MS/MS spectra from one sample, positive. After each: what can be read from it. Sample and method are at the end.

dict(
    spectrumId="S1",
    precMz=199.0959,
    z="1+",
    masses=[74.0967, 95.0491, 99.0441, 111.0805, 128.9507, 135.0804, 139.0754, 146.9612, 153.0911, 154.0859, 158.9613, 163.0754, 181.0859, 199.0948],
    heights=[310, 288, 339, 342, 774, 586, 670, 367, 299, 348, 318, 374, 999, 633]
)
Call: Losses from the precursor: H2O to 181.0859, 2 H2O to 163.0754, C2H4O2 to 139.0754, CH2O2 + H2O to 135.0804. No confident formula. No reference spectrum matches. Retention 40 s.

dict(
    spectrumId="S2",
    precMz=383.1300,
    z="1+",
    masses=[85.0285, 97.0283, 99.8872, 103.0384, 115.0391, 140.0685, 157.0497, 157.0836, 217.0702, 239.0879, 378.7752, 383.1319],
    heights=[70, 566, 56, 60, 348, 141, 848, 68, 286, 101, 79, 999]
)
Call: Ion formula probably C16H24NaO9+. A better scan would help confirm this. Retention 41 s.
Assigned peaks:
383.1319 = C16H24NaO9+ (precursor)
239.0879 = C10H16NaO5+ (C6H8O4 lost)
217.0702 = C9H13O6+ (C7H11NaO3 lost)
157.0836 = C6H14NaO3+
157.0497 = C7H9O4+
115.0391 = C5H7O3+
103.0384 = C4H7O3+
97.0283 = C5H5O2+
85.0285 = C4H5O2+

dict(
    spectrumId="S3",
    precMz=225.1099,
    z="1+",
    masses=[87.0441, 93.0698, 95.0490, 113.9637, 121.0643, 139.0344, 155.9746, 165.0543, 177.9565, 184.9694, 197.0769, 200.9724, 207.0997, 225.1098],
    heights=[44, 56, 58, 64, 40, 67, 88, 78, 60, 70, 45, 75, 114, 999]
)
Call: Losses from the precursor: H2O to 207.0997. Fragments with one fitting formula: 87.0441 C4H7O2+. No confident formula. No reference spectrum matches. Retention 42 s.

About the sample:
Organism: Homo sapiens
Acquired on: Q Exactive
Sample: method: C18 reverse phase, positive ESI, Q Exactive; material: oral cavity swab; extract: ethanol-water (9:1); time: day 2
Keywords: SEED, untargeted metabolomics, fecal
